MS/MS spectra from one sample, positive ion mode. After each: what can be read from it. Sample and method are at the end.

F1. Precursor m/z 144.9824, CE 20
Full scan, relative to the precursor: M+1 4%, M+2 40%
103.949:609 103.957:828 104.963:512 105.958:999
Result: Reads as inorganic or metal-containing ion. (p = 0.80). RT 13.2 min.

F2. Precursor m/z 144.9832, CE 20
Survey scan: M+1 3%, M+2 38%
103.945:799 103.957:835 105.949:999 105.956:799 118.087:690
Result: Best ion formula, uncertain: C5H2N2NaS+. A better scan would help confirm this. Much of the strong signal is not assigned to this ion. RT 13.1 min.

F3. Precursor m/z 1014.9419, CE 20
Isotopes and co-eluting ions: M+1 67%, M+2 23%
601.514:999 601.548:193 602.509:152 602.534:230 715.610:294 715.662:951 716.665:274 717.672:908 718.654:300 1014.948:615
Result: Best ion formula, uncertain: C65H124NO6+. Class: Glycerolipids. (p = 0.89). RT 11.4 min.
Annotated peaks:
- 1014.948 = precursor
- 717.672 = C47H89O4+
- 715.662 = C47H87O4+
- 602.534 = C35H72NO6+
- 602.509 = C38H68NO4+
- 601.514 = C39H69O4+

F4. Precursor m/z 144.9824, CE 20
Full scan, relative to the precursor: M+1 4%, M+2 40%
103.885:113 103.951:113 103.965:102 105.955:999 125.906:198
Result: Best ion formula, uncertain: C5H2N2NaS+. A better scan would help confirm this. Much of the strong signal is not assigned to this ion. RT 13.2 min.

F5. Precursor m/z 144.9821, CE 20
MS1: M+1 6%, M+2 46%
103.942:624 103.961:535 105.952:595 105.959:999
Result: Best ion formula, uncertain: C5H2N2NaS+. A better scan would help confirm this. Much of the strong signal is not assigned to this ion. RT 13.2 min.

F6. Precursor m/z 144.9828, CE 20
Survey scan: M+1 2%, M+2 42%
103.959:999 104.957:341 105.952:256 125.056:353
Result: Best ion formula, uncertain: C5H2N2NaS+. A better scan would help confirm this. Much of the strong signal is not assigned to this ion. RT 13.1 min.

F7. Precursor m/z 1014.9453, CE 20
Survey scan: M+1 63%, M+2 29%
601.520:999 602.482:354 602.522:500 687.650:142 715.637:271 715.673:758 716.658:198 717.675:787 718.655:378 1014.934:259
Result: Best ion formula, uncertain: C65H124NO6+. Class: Glycerolipids. (p = 0.85). RT 11.4 min.
Annotated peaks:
- 1014.934 = precursor
- 717.675 = C47H89O4+
- 716.658 = C46H86NO4+
- 687.650 = C42H87O6+
- 601.520 = C39H69O4+

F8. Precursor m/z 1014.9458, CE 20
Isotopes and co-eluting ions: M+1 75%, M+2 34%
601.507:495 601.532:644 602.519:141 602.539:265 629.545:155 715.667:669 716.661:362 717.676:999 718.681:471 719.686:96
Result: Best ion formula, uncertain: C65H124NO6+. A better scan would help confirm this. (p = 0.84). RT 11.4 min.
Annotated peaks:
- 717.676 = C47H89O4+
- 716.661 = C46H86NO4+
- 629.545 = C41H73O4+
- 602.539 = C35H72NO6+
- 602.519 = C38H68NO4+

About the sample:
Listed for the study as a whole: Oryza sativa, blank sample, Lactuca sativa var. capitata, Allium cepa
Instrument: Waters Xevo G2 Q-Tof
Run details: organism: Fagopyrum esculentum; tissue: seed
Project: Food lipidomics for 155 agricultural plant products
